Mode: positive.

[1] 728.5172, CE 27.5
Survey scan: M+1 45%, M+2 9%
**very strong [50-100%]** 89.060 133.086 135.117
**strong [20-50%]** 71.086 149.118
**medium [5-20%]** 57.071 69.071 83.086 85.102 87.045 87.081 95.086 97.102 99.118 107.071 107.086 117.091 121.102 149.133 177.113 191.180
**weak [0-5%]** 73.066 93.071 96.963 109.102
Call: Tentative composition C36H74NO13+. This spectrum alone may not be enough to confirm it. RT 6.0 min.
Peak formulas, by exact mass: 191.180 C14H23+; 177.113 C8H17O4+; 133.086 C6H13O3+; 117.091 C6H13O2+; 109.102 C8H13+; 107.086 C8H11+; 107.071 C4H11O3+; 99.118 C7H15+; 97.102 C7H13+; 95.086 C7H11+; 93.071 C7H9+; 89.060 C4H9O2+; 87.081 C5H11O+; 87.045 C4H7O2+; 85.102 C6H13+; 83.086 C6H11+; 73.066 C4H9O+; 71.086 C5H11+; 69.071 C5H9+; 57.071 C4H9+
Possible structures for C36H70O13 [M+NH4]+ (probability): CCCCCCCCCC(=O)OCCOCCOCCOCCOCCOCCOCCOCCOCCOCCOC(=O)CCCCC (12%); CCCCC(CC)C(=O)OCCOCCOCCOCCOCCOCCOCCOCCOCCOCCOC(=O)C(CC)CCCC (8%); CCCCCCCC(=O)OCCOCCOCCOCCOCCOCCOCCOCCOCCOCCOC(=O)C(CC)CCCC (4%); not listed (76%)

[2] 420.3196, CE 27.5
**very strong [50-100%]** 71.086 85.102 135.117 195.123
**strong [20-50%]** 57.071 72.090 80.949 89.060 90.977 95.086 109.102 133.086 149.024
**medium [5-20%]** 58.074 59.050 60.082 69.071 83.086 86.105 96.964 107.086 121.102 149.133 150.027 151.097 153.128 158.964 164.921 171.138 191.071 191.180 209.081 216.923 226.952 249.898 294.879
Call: [M+H]+ of C26H42O4; a weak lead is Diisononyl phthalate, CC(C)CCCCCCOC(=O)c1ccccc1C(=O)OCCCCCCC(C)C or something close to it. Class: Benzene and substituted derivatives. The selected precursor is its M+1 isotope peak. The spectrum may be mixed. RT 6.1 min.

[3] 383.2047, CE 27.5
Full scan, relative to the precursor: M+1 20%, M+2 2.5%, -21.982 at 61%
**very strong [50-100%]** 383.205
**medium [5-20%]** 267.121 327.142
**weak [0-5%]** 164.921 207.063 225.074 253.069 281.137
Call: [M+Na]+ of C18H32O7, probably Tributyl citrate, CCCCOC(=O)CC(O)(CC(=O)OCCCC)C(=O)OCCCC. Class: Carboxylic acids and derivatives. RT 6.1 min.
Peak formulas, by exact mass: 383.205 precursor; 327.142 C14H24NaO7+ loss of C4H8; 281.137 C13H22NaO5+ loss of C5H10O2; 267.121 C12H20NaO5+ loss of C6H12O2; 253.069 C10H14NaO6+ loss of C8H18O; 225.074 C9H14NaO5+ loss of C9H18O2; 207.063 C9H12NaO4+ loss of C9H20O3
Possible structures for C18H32O7 [M+Na]+ (probability): Tributyl citrate, CCCCOC(=O)CC(O)(CC(=O)OCCCC)C(=O)OCCCC (89%); tris(2-methylpropyl) 2-hydroxypropane-1,2,3-tricarboxylate, CC(C)COC(=O)CC(O)(CC(=O)OCC(C)C)C(=O)OCC(C)C (6%); not listed (5%)

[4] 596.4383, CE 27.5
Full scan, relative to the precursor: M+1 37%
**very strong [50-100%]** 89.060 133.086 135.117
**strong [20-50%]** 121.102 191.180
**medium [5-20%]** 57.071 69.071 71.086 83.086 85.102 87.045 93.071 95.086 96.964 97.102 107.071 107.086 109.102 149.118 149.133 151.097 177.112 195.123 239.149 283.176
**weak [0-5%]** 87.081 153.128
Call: Tentative composition C30H62NO10+. RT 6.1 min.
Peak formulas, by exact mass: 283.176 C12H27O7+; 239.149 C10H23O6+; 195.123 C8H19O5+; 191.180 C14H23+; 177.112 C8H17O4+; 153.128 C10H17O+; 151.097 C6H15O4+; 133.086 C6H13O3+; 109.102 C8H13+; 107.086 C8H11+; 107.071 C4H11O3+; 97.102 C7H13+; 95.086 C7H11+; 93.071 C7H9+; 89.060 C4H9O2+; 87.081 C5H11O+; 87.045 C4H7O2+; 85.102 C6H13+; 83.086 C6H11+; 71.086 C5H11+; 69.071 C5H9+; 57.071 C4H9+

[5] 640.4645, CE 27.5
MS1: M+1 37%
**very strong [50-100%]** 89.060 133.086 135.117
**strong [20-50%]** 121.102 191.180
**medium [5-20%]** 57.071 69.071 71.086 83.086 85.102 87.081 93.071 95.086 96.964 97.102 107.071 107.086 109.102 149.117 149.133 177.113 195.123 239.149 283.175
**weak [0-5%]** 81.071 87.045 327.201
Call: Tentative composition C32H66NO11+. This spectrum alone may not be enough to confirm it. RT 6.1 min.
Peak formulas, by exact mass: 239.149 C10H23O6+; 195.123 C8H19O5+; 191.180 C14H23+; 177.113 C8H17O4+; 133.086 C6H13O3+; 109.102 C8H13+; 107.086 C8H11+; 107.071 C4H11O3+; 97.102 C7H13+; 95.086 C7H11+; 93.071 C7H9+; 89.060 C4H9O2+; 87.081 C5H11O+; 87.045 C4H7O2+; 85.102 C6H13+; 83.086 C6H11+; 81.071 C6H9+; 71.086 C5H11+; 69.071 C5H9+; 57.071 C4H9+

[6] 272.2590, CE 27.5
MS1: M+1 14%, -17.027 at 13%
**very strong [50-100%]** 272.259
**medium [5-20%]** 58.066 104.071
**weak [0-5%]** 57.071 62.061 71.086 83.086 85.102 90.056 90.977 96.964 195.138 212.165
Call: [M+H]+ of C16H33NO2; a weak lead is 2-(Dodecyldimethylammonio)acetate, CCCCCCCCCCCC[N+](C)(C)CC(=O)[O-] or something close to it. Class: Carboxylic acids and derivatives. RT 6.1 min.
Peak formulas, by exact mass: 272.259 precursor; 104.071 C4H10NO2+ loss of C12H24; 90.056 C3H8NO2+ loss of C13H26; 85.102 C6H13+ loss of C10H21NO2; 83.086 C6H11+ loss of C10H23NO2; 71.086 C5H11+; 62.061 C2H8NO+; 58.066 C3H8N+; 57.071 C4H9+
Possible structures for C16H33NO2 [M+H]+ (probability): 2-(Dodecyldimethylammonio)acetate, CCCCCCCCCCCC[N+](C)(C)CC(=O)[O-] (69%); not listed (31%)

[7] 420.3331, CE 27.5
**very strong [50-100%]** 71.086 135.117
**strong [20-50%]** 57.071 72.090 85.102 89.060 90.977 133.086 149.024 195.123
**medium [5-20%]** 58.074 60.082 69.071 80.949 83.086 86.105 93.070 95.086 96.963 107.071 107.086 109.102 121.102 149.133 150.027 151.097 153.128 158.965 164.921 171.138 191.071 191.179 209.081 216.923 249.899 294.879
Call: Tentative composition C22H46NO6+. The spectrum may be mixed. RT 6.1 min.
Peak formulas, by exact mass: 195.123 C8H19O5+; 191.179 C14H23+; 171.138 C10H19O2+; 153.128 C10H17O+; 151.097 C6H15O4+; 109.102 C8H13+; 107.086 C8H11+; 107.071 C4H11O3+; 95.086 C7H11+; 93.070 C7H9+; 85.102 C6H13+; 83.086 C6H11+; 71.086 C5H11+; 69.071 C5H9+; 57.071 C4H9+

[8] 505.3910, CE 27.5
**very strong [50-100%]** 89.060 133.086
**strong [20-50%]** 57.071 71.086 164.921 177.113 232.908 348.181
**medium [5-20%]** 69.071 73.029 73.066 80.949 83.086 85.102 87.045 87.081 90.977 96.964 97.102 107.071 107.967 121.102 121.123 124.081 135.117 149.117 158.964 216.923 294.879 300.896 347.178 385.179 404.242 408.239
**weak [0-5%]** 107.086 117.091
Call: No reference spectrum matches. Formula: undetermined. By mass alone: 133.086 C6H13O3+, 107.071 C4H11O3+, 97.102 C7H13+, 89.060 C4H9O2+, 87.081 C5H11O+, 87.045 C4H7O2+, 85.102 C6H13+, 83.086 C6H11+, 73.066 C4H9O+, 73.029 C3H5O2+, 71.086 C5H11+, 69.071 C5H9+. Possible markers: 133.086 (polyethylene glycol unit), 89.060 (polyethylene glycol unit). The spectrum may be mixed. RT 6.1 min.

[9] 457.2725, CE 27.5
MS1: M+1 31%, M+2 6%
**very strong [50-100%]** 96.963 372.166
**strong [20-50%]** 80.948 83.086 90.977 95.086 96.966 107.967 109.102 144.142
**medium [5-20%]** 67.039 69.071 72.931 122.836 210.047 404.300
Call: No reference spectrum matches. Formula: undetermined. By mass alone: 109.102 C8H13+, 95.086 C7H11+, 83.086 C6H11+, 69.071 C5H9+. RT 6.1 min.

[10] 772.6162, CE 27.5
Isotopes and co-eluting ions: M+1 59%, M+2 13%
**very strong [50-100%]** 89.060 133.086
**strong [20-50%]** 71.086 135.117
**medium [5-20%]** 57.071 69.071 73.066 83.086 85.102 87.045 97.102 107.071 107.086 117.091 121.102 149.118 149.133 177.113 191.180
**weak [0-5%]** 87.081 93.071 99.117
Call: [M+NH4]+ of C40H82O12; a weak lead is CCCCCCCCCCCCCCCCCCOCCOCCOCCOCCOCCOCCOCCOCCOCCOCCOCCO or something close to it. RT 6.1 min.
Peak formulas, by exact mass: 191.180 C14H23+; 177.113 C8H17O4+; 133.086 C6H13O3+; 117.091 C6H13O2+; 107.086 C8H11+; 107.071 C4H11O3+; 99.117 C7H15+; 97.102 C7H13+; 93.071 C7H9+; 89.060 C4H9O2+; 87.081 C5H11O+; 87.045 C4H7O2+; 85.102 C6H13+; 83.086 C6H11+; 73.066 C4H9O+; 71.086 C5H11+; 69.071 C5H9+; 57.071 C4H9+
Possible structures for C40H82O12 [M+NH4]+ (probability): CCCCCCCCCCCCCCCCCCOCCOCCOCCOCCOCCOCCOCCOCCOCCOCCOCCO (41%); CCCCCCCCCCCCCCOCC(C)OCC(C)OCC(C)OCC(C)OCCOCCOCCOCCOCCOCCOCCO (in silico) (4%); not listed (55%)

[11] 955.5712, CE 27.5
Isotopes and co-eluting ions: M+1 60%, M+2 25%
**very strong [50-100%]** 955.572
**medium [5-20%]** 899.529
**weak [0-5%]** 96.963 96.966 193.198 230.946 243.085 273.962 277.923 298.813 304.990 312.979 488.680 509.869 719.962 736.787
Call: Tentative composition C56H84KO10+. This ion alone may not settle the call. RT 6.1 min.

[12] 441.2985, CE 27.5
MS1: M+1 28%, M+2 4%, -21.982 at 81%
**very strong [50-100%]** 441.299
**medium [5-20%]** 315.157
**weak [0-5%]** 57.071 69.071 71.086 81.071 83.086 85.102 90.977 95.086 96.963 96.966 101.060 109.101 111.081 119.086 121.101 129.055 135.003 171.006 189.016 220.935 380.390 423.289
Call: Likely Diisononyl phthalate, CC(C)CCCCCCOC(=O)c1ccccc1C(=O)OCCCCCCC(C)C or a close isomer (C26H42O4, [M+Na]+). Class: Benzene and substituted derivatives. RT 6.1 min.
Peak formulas, by exact mass: 441.299 precursor; 423.289 C26H40NaO3+ loss of H2O; 315.157 C17H24NaO4+ loss of C9H18; 189.016 C8H6NaO4+; 129.055 C6H9O3+; 119.086 C9H11+; 111.081 C7H11O+; 109.101 C8H13+; 101.060 C5H9O2+; 95.086 C7H11+; 85.102 C6H13+; 83.086 C6H11+; 81.071 C6H9+; 71.086 C5H11+; 69.071 C5H9+; 57.071 C4H9+
Possible structures for C26H42O4 [M+Na]+ (probability): Diisononyl phthalate, CC(C)CCCCCCOC(=O)c1ccccc1C(=O)OCCCCCCC(C)C (79%); Bis(3,5,5-trimethylhexyl) phthalate, CC(CCOC(=O)c1ccccc1C(=O)OCCC(C)CC(C)(C)C)CC(C)(C)C (5%); Dinonyl phthalate, CCCCCCCCCOC(=O)c1ccccc1C(=O)OCCCCCCCCC (4%); not listed (12%)

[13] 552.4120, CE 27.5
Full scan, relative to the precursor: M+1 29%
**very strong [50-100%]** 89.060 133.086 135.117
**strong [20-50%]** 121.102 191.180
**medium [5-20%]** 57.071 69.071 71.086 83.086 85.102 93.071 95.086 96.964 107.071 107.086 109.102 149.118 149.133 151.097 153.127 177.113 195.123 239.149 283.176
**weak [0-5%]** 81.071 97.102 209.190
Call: Tentative composition C28H58NO9+. RT 6.1 min.
Peak formulas, by exact mass: 283.176 C12H27O7+; 239.149 C10H23O6+; 209.190 C14H25O+; 195.123 C8H19O5+; 191.180 C14H23+; 177.113 C8H17O4+; 153.127 C10H17O+; 151.097 C6H15O4+; 133.086 C6H13O3+; 109.102 C8H13+; 107.086 C8H11+; 107.071 C4H11O3+; 97.102 C7H13+; 95.086 C7H11+; 93.071 C7H9+; 89.060 C4H9O2+; 85.102 C6H13+; 83.086 C6H11+; 81.071 C6H9+; 71.086 C5H11+; 69.071 C5H9+; 57.071 C4H9+

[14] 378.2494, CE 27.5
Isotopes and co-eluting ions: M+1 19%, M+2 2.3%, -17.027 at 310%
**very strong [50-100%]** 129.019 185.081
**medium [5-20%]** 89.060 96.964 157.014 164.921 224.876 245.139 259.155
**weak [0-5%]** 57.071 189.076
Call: [M+NH4]+ of C18H32O7, probably Tributyl citrate, CCCCOC(=O)CC(O)(CC(=O)OCCCC)C(=O)OCCCC. Class: Carboxylic acids and derivatives. RT 6.1 min.
Peak formulas, by exact mass: 259.155 C13H23O5+ loss of C5H13NO2; 245.139 C12H21O5+ loss of C6H15NO2; 189.076 C8H13O5+ loss of C10H23NO2; 185.081 C9H13O4+ loss of C9H23NO3; 157.014 C6H5O5+; 129.019 C5H5O4+; 89.060 C4H9O2+; 57.071 C4H9+
Possible structures for C18H32O7 [M+NH4]+ (probability): Tributyl citrate, CCCCOC(=O)CC(O)(CC(=O)OCCCC)C(=O)OCCCC (72%); tris(2-methylpropyl) 2-hydroxypropane-1,2,3-tricarboxylate, CC(C)COC(=O)CC(O)(CC(=O)OCC(C)C)C(=O)OCC(C)C (5%); dibutyl 2-(1-butylperoxyethenyl)-2-hydroxybutanedioate, C=C(OOCCCC)C(O)(CC(=O)OCCCC)C(=O)OCCCC (3%); not listed (20%)

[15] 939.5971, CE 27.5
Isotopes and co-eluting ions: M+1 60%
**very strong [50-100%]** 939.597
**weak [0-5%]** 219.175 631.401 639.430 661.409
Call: Tentatively CC(C)(C)c1cc(CCC(=O)OCC(CO)(COC(=O)CCc2cc(C(C)(C)C)c(O)c(C(C)(C)C)c2)COC(=O)CCc2cc(C(C)(C)C)c(O)c(C(C)(C)C)c2)cc(C(C)(C)C)c1O (C56H84O10, [M+Na]+). This scan alone may not settle the call. RT 6.1 min.
Peak formulas, by exact mass: 939.597 precursor; 661.409 C39H58NaO7+; 639.430 C39H59O7+; 219.175 C15H23O+
Possible structures for C56H84O10 [M+Na]+ (probability): CC(C)(C)c1cc(CCC(=O)OCC(CO)(COC(=O)CCc2cc(C(C)(C)C)c(O)c(C(C)(C)C)c2)COC(=O)CCc2cc(C(C)(C)C)c(O)c(C(C)(C)C)c2)cc(C(C)(C)C)c1O (56%); not listed (44%)

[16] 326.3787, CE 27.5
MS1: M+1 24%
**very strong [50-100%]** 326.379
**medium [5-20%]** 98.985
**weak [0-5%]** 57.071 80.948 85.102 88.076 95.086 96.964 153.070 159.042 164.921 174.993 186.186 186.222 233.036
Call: Tentative composition C22H48N+. RT 6.1 min.

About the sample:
Species: Homo sapiens
MS platform: Thermo Q Exactive Orbitrap
Sample metadata: extract: hexane phase (neutral lipids); material: adipose tissue; clinical group: healthy; chromatography: Reversed phase; Thermo Accucore C18 (150 x 2.1mm,2.6um); extraction phase: HEX; sample source: Abdominal WAT
Study: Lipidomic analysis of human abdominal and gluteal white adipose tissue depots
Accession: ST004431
